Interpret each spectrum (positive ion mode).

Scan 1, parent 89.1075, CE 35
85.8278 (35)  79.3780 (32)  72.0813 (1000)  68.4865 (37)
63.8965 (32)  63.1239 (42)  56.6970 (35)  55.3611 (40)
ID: Neutral losses: NH3 to 72.0813. Likely formula C4H12N2 ([M+H]+, ion C4H13N2+). Likely class: Organonitrogen compounds. This scan alone may not settle the call. RT = 10.4 min.
Possible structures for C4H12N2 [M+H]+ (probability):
0.30 Putrescine, NCCCCN
0.04 1,1-Dimethylethylenediamine, CN(C)CCN
0.03 N-Ethylethylenediamine, CCNCCN
0.63 none of these

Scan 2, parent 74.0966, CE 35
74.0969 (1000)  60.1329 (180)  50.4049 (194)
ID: Tentative composition C4H12N+. This scan alone may not settle the call. RT = 10.4 min

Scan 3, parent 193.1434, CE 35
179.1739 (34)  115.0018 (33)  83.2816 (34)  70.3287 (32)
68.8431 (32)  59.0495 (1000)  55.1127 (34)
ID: The ion is C9H21O4+. RT = 10.3 min

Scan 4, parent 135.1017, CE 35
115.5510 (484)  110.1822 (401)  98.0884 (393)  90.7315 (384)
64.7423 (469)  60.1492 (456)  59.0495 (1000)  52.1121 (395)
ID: The ion is C6H15O3+. This scan alone may not settle the call. Much of the strong signal is not assigned to this ion. RT = 10.3 min

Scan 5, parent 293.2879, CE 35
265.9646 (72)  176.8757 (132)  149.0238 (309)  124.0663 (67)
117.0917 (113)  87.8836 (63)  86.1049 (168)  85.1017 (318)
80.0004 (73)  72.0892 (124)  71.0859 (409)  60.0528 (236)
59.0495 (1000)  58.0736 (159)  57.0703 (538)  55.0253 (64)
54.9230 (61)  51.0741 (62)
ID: Likely formula C16H34O3 ([M+NH4]+, ion C16H38NO3+). The selected precursor is its M+1 isotope peak. RT = 10.3 min

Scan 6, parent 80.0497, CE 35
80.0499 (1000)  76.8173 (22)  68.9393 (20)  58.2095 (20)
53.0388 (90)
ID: Neutral losses: HCN to 53.0388. The ion is C5H6N+. This scan alone may not settle the call. RT = 10.4 min

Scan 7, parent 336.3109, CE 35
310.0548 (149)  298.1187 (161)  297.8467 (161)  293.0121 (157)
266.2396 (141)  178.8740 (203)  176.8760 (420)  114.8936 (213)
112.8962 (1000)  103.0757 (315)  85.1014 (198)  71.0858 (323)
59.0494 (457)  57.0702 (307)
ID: Tentative composition C18H42NO4+. This scan alone may not settle the call. Much of the strong signal is not assigned to this ion. RT = 10.4 min

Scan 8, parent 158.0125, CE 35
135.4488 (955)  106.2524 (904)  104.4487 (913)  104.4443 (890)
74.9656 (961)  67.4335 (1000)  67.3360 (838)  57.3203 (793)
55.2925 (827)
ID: Likely inorganic or metal-containing ion. This scan alone may not settle the call. RT = 10.4 min

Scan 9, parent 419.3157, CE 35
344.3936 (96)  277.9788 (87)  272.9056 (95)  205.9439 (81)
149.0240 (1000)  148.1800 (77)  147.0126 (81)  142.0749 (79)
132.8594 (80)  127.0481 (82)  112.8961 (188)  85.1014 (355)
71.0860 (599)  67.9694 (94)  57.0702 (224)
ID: Likely formula C26H42O4 ([M+H]+, ion C26H43O4+). Likely class: Benzene and substituted derivatives. This scan alone may not settle the call. RT = 10.4 min.
Possible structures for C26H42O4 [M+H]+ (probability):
0.30 Diisononyl phthalate, CC(C)CCCCCCOC(=O)c1ccccc1C(=O)OCCCCCCC(C)C
0.06 Bis(3,5,5-trimethylhexyl) phthalate, CC(CCOC(=O)c1ccccc1C(=O)OCCC(C)CC(C)(C)C)CC(C)(C)C
0.03 Dinonyl phthalate, CCCCCCCCCOC(=O)c1ccccc1C(=O)OCCCCCCCCC
0.03 Octyl decyl phthalate, CCCCCCCCCCOC(=O)c1ccccc1C(=O)OCCCCCCCC
0.58 none of these

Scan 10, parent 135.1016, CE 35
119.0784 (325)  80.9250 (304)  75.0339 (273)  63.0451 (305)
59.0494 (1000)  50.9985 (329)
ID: Assigned ions: 63.0451 C2H7O2+, 59.0494 C3H7O+. Likely formula C6H14O3 ([M+H]+, ion C6H15O3+). RT = 10.4 min.
Possible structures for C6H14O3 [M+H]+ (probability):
0.43 1,2,6-Hexanetriol, OCCCCC(O)CO
0.11 Diglyme, COCCOCCOC
0.06 poly(propylene glycol) macromolecule, CC(O)COC(C)CO
0.40 none of these

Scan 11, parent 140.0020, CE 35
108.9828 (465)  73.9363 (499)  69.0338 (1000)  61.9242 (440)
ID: Likely inorganic or metal-containing ion. RT = 10.3 min

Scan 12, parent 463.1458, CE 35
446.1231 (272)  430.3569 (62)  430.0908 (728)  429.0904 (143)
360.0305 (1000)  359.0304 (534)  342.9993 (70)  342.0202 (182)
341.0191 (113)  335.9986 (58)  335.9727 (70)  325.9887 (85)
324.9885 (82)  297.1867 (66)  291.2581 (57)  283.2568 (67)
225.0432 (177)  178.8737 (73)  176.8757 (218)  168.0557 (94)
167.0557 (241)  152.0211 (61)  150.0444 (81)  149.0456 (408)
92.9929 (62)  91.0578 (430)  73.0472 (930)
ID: Likely siloxane background ion. RT = 10.4 min

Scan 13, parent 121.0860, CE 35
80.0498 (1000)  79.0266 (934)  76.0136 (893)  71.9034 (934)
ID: Tentative composition C5H13O3+. Much of the strong signal is not assigned to this ion. RT = 10.4 min

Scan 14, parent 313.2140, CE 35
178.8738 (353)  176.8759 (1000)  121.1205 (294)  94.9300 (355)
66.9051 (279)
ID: The ion is C16H34KO3+. This ion alone may not settle the call. Much of the strong signal is not assigned to this ion. RT = 10.4 min

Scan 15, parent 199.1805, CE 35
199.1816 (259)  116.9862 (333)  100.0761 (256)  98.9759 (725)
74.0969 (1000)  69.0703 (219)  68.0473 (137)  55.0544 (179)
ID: Peaks explained: 100.0761 C5H10NO+, 74.0969 C4H12N+, 69.0703 C5H9+, 55.0544 C4H7+. Likely formula C11H22N2O ([M+H]+, ion C11H23N2O+). The spectrum may be mixed. RT = 10.4 min.
Possible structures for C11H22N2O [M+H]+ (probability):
0.30 3-cyclohexyl-1,1-diethylurea, CCN(CC)C(=O)NC1CCCCC1
0.70 none of these

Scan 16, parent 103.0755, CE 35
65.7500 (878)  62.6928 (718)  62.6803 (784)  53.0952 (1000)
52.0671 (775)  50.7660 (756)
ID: The ion is C5H11O2+. This scan alone may not settle the call. Much of the strong signal is not assigned to this ion. RT = 10.4 min

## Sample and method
Species: Vibrio cholerae
Instrument: Thermo Fusion Orbitrap
Sample metadata: strain: N16961 background; material: bacterial cells; method: hilic pos; sample source: Bacterial origin; factor: mutanat
Dataset: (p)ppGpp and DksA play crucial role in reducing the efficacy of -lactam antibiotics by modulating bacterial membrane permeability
